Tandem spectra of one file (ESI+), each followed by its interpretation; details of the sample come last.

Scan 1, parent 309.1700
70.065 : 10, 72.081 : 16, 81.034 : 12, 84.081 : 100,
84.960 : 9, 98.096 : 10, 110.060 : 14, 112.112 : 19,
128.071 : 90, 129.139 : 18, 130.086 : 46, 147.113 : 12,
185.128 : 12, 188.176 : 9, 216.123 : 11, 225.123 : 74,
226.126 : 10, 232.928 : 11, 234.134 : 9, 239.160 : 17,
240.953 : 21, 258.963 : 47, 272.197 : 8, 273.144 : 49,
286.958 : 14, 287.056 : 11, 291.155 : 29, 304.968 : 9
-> Fragments with one fitting formula: 147.113 C6H15N2O2+, 129.139 C7H17N2+, 112.112 C7H14N+, 98.096 C6H12N+, 84.081 C5H10N+, 81.034 C5H5O+, 72.081 C4H10N+, 70.065 C4H8N+. RT = 0.2 min

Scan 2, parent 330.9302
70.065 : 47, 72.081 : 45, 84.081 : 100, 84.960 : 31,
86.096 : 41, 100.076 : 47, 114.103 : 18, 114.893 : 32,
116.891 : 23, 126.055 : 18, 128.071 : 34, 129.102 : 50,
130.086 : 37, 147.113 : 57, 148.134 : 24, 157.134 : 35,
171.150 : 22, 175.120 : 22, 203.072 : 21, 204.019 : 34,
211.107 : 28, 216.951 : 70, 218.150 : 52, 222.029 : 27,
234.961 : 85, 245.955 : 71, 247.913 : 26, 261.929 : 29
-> Fragments with one fitting formula: 130.086 C6H12NO2+, 128.071 C6H10NO2+, 126.055 C6H8NO2+, 86.096 C5H12N+, 84.081 C5H10N+, 72.081 C4H10N+, 70.065 C4H8N+. RT = 0.3 min

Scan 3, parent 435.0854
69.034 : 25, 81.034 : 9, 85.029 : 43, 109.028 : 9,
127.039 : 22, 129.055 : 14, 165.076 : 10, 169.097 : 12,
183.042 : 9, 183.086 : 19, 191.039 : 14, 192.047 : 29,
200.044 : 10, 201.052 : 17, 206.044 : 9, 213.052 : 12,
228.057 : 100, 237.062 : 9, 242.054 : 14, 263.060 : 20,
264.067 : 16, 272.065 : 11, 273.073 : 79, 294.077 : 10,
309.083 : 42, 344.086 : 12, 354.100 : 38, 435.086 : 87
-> Fragments with one fitting formula: 85.029 C4H5O2+, 81.034 C5H5O+, 69.034 C4H5O+. RT = 0.3 min

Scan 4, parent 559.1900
69.034 : 15 C4H5O+, 73.029 : 4, 81.034 : 22 C5H5O+, 83.049 : 4 C5H7O+,
85.029 : 46 C4H5O2+, 86.097 : 4, 97.028 : 21 C5H5O2+, 99.044 : 13 C5H7O2+,
103.039 : 5 C4H7O3+, 109.028 : 22 C6H5O2+, 111.044 : 6 C6H7O2+, 115.039 : 8 C5H7O3+,
127.039 : 100 C6H7O3+, 128.042 : 6, 129.055 : 6 C6H9O3+, 145.049 : 25 C6H9O4+,
147.065 : 5 C6H11O4+, 153.041 : 54, 157.050 : 6 C7H9O4+, 169.050 : 8 C8H9O4+,
175.060 : 8 C7H11O5+, 181.049 : 4 C9H9O4+, 187.060 : 8 C8H11O5+, 199.060 : 15 C9H11O5+,
217.070 : 10 C9H13O6+, 235.082 : 4, 313.089 : 5, 447.345 : 5
-> Likely formula C21H34O17 ([M+H]+, ion C21H35O17+). Confidence 0.74. RT = 0.5 min

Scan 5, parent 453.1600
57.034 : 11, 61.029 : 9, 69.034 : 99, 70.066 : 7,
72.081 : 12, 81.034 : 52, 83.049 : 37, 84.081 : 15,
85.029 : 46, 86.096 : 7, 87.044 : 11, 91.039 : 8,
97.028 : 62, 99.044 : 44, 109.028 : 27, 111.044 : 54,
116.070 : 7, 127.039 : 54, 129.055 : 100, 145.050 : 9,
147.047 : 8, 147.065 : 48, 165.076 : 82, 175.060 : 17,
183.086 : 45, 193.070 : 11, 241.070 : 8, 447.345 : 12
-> Losses from the precursor: C12H20O10 to 129.055. Fragments with one fitting formula: 116.070 C5H10NO2+, 91.039 C3H7O3+, 87.044 C4H7O2+, 86.096 C5H12N+, 85.029 C4H5O2+, 84.081 C5H10N+, 81.034 C5H5O+, 72.081 C4H10N+, 70.066 C4H8N+, 69.034 C4H5O+, 61.029 C2H5O2+, 57.034 C3H5O+. RT = 0.5 min

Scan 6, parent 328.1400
69.034 : 16 C4H5O+, 70.065 : 46 C4H8N+, 72.081 : 26 C4H10N+, 83.049 : 12 C5H7O+,
84.081 : 32 C5H10N+, 85.028 : 15 C4H5O2+, 86.097 : 16 C5H12N+, 97.028 : 20 C5H5O2+,
98.984 : 18, 110.071 : 16, 111.044 : 18 C6H7O2+, 115.087 : 10,
116.071 : 17 C5H10NO2+, 120.081 : 56 C8H10N+, 127.039 : 22 C6H7O3+, 129.102 : 11,
130.086 : 14 C6H12NO2+, 132.081 : 30 C9H10N+, 166.086 : 49 C9H12NO2+, 178.086 : 17 C10H12NO2+,
186.124 : 25, 244.097 : 14 C14H14NO3+, 246.111 : 9 C14H16NO3+, 264.122 : 44 C14H18NO4+,
292.117 : 60 C15H18NO5+, 293.121 : 11, 310.128 : 100 C15H20NO6+, 311.130 : 24
-> Likely formula C15H21NO7 ([M+H]+, ion C15H22NO7+). Confidence 0.81. RT = 0.5 min

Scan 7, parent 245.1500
69.034 : 17 C4H5O+, 69.070 : 21 C5H9+, 70.065 : 20 C4H8N+, 72.081 : 28 C4H10N+,
83.049 : 36 C5H7O+, 84.081 : 36 C5H10N+, 86.097 : 66 C5H12N+, 87.055 : 57 C3H7N2O+,
99.044 : 26 C5H7O2+, 100.076 : 66 C5H10NO+, 101.060 : 17 C5H9O2+, 107.060 : 43 C6H7N2+,
110.024 : 17 C5H4NO2+, 118.086 : 16 C5H12NO2+, 129.102 : 19 C6H13N2O+, 130.086 : 17 C6H12NO2+,
132.102 : 26 C6H14NO2+, 141.102 : 56 C7H13N2O+, 147.113 : 14 C6H15N2O2+, 166.086 : 95 C9H12NO2+,
182.117 : 29 C10H16NO2+, 183.113 : 16 C9H15N2O2+, 187.108 : 62 C8H15N2O3+, 200.141 : 26,
212.092 : 100, 228.122 : 29 C11H18NO4+, 229.118 : 48 C10H17N2O4+, 245.150 : 90 precursor
-> The ion is C11H21N2O4+. Likely class: Carboxylic acids and derivatives. Confidence 0.99. RT = 0.6 min

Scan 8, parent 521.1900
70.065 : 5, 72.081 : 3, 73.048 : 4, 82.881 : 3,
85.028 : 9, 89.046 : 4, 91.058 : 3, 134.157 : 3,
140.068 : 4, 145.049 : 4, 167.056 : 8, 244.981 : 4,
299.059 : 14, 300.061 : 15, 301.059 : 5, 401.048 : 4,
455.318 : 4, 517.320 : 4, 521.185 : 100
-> Fragments with one fitting formula: 85.028 C4H5O2+, 72.081 C4H10N+, 70.065 C4H8N+. RT = 0.8 min

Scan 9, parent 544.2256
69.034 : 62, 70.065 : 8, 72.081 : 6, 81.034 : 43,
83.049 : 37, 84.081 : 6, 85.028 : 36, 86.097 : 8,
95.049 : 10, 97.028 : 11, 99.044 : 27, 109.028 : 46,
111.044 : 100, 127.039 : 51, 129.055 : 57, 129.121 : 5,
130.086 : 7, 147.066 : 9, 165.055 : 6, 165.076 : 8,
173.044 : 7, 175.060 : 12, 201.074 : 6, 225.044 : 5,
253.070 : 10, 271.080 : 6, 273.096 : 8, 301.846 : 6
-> Ranked ion formulas (unconfirmed): C21H38NO15+, score 0.26. Fragments with one fitting formula: 127.039 C6H7O3+, 86.097 C5H12N+, 85.028 C4H5O2+, 84.081 C5H10N+, 83.049 C5H7O+, 72.081 C4H10N+, 70.065 C4H8N+, 69.034 C4H5O+. RT = 0.8 min

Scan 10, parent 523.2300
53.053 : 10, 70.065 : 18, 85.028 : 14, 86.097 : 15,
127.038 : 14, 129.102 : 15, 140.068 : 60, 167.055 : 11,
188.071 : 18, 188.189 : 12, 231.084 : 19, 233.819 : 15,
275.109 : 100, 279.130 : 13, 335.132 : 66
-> Fragments with one fitting formula: 86.097 C5H12N+, 85.028 C4H5O2+, 70.065 C4H8N+. RT = 1.0 min

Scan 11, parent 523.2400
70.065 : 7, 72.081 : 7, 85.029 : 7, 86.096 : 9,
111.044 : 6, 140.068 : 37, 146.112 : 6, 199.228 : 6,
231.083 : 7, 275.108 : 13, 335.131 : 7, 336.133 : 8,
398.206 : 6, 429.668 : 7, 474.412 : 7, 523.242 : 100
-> Fragments with one fitting formula: 111.044 C6H7O2+, 86.096 C5H12N+, 85.029 C4H5O2+, 72.081 C4H10N+, 70.065 C4H8N+. RT = 1.1 min

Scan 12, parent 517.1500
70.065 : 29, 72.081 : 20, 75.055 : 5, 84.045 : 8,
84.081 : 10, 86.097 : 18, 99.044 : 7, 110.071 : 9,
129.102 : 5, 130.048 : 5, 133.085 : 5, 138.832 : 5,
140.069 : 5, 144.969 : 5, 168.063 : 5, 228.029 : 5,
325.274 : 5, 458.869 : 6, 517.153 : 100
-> Fragments with one fitting formula: 129.102 C6H13N2O+, 99.044 C5H7O2+, 86.097 C5H12N+, 84.081 C5H10N+, 84.045 C4H6NO+, 75.055 C2H7N2O+, 72.081 C4H10N+, 70.065 C4H8N+. RT = 1.4 min

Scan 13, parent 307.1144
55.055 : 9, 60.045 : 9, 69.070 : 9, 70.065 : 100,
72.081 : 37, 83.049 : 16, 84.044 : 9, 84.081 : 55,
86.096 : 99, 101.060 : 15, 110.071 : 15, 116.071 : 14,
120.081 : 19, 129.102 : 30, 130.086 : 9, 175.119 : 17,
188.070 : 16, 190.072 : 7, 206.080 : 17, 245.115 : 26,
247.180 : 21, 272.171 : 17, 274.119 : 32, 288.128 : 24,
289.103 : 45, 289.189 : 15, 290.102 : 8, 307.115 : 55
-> Ranked ion formulas (unconfirmed): C12H15N6O4+, score 0.58; C12H23N2O3S2+, score 0.23. Top candidate: [M+H]+ of C12H14N6O4. Under C12H15N6O4+: fragment formulas: 289.103 C12H13N6O3+, 245.115 C11H13N6O+, 190.072 C8H8N5O+, 130.086 C6H12NO2+, 120.081 C8H10N+, 116.071 C5H10NO2+, 110.071 C5H8N3+, 101.060 C5H9O2+, 84.081 C5H10N+, 84.044 C4H6NO+, 83.049 C5H7O+, 72.081 C4H10N+, 70.065 C4H8N+, 69.070 C5H9+, 60.045 C2H6NO+, 55.055 C4H7+. RT = 1.4 min

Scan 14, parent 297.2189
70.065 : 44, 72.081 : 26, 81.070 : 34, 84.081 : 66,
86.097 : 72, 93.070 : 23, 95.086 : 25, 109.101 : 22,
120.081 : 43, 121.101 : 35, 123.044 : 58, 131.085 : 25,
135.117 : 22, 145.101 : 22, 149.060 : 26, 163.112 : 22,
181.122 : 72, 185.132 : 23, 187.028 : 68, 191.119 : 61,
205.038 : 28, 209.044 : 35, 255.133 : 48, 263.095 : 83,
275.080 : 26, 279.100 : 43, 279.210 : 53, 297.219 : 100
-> Fragments with one fitting formula: 163.112 C11H15O+, 145.101 C11H13+, 135.117 C10H15+, 131.085 C10H11+, 120.081 C8H10N+, 109.101 C8H13+, 95.086 C7H11+, 93.070 C7H9+, 86.097 C5H12N+, 84.081 C5H10N+, 81.070 C6H9+, 72.081 C4H10N+, 70.065 C4H8N+. RT = 2.2 min

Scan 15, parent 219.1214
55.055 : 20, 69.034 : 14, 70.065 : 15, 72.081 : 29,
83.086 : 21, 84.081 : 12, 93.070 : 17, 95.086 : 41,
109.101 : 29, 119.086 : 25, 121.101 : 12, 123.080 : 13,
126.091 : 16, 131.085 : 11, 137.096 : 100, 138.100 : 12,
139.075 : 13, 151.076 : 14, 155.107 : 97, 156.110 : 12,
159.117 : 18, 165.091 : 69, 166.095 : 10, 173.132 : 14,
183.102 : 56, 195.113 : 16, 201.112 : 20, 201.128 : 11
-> Losses from the precursor: H2O to 201.112, CH2O2 + H2O to 155.107. Fragments with one fitting formula: 173.132 C13H17+, 159.117 C12H15+, 131.085 C10H11+, 119.086 C9H11+, 109.101 C8H13+, 95.086 C7H11+, 93.070 C7H9+, 84.081 C5H10N+, 83.086 C6H11+, 72.081 C4H10N+, 70.065 C4H8N+, 69.034 C4H5O+, 55.055 C4H7+. RT = 2.2 min

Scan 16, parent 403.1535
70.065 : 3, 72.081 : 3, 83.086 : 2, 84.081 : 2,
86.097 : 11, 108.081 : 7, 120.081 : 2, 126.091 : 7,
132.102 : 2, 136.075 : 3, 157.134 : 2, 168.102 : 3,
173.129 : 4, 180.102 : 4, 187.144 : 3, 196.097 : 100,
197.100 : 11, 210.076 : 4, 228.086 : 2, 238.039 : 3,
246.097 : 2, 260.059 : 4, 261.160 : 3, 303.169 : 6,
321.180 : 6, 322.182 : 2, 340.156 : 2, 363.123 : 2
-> Ranked ion formulas (unconfirmed): C17H27N2O7S+, score 0.18. Fragments with one fitting formula: 108.081 C7H10N+, 86.097 C5H12N+. RT = 2.3 min

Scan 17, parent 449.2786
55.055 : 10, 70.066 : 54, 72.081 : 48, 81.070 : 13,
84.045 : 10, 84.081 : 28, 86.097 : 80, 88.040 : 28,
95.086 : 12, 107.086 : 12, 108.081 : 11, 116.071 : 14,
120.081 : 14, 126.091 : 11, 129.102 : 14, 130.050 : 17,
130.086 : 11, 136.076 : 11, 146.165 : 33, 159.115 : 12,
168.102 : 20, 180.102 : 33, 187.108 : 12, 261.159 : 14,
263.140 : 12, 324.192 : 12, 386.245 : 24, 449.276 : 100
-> Fragments with one fitting formula: 146.165 C7H20N3+, 130.050 C5H8NO3+, 120.081 C8H10N+, 116.071 C5H10NO2+, 108.081 C7H10N+, 107.086 C8H11+, 95.086 C7H11+, 88.040 C3H6NO2+, 86.097 C5H12N+, 84.081 C5H10N+, 84.045 C4H6NO+, 81.070 C6H9+, 72.081 C4H10N+, 70.066 C4H8N+, 55.055 C4H7+. RT = 2.4 min

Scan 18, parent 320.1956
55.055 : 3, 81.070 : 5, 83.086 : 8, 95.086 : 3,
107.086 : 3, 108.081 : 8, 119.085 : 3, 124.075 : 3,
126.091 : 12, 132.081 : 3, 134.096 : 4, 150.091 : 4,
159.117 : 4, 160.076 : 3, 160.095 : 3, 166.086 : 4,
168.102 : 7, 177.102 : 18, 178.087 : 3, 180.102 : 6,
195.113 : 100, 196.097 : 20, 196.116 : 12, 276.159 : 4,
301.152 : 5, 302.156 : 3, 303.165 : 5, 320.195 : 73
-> Ranked ion formulas (unconfirmed): C17H26N3O3+, score 0.74. Top candidate: [M+H]+ of C17H25N3O3. Under C17H26N3O3+: assigned ions: 196.097 C10H14NO3+, 195.113 C10H15N2O2+, 180.102 C10H14NO2+, 177.102 C10H13N2O+, 168.102 C9H14NO2+, 134.096 C9H12N+, 126.091 C7H12NO+, 108.081 C7H10N+, 83.086 C6H11+, 81.070 C6H9+. RT = 2.5 min

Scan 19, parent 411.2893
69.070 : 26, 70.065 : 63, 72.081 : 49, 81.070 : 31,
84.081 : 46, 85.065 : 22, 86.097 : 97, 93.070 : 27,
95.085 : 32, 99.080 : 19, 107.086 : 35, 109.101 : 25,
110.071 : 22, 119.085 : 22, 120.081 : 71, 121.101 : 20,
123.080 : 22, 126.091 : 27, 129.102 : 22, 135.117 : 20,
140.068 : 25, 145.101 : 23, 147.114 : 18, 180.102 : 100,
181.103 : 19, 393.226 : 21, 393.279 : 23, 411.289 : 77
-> Losses from the precursor: H2O to 393.279. Fragments with one fitting formula: 145.101 C11H13+, 135.117 C10H15+, 120.081 C8H10N+, 119.085 C9H11+, 109.101 C8H13+, 107.086 C8H11+, 95.085 C7H11+, 93.070 C7H9+, 86.097 C5H12N+, 85.065 C5H9O+, 84.081 C5H10N+, 81.070 C6H9+, 72.081 C4H10N+, 70.065 C4H8N+, 69.070 C5H9+. RT = 2.6 min

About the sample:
Organism or sample type: Rattus norvegicus
MS platform: Q Exactive
Run details: material: feces
Project: ONR RatStudy
MassIVE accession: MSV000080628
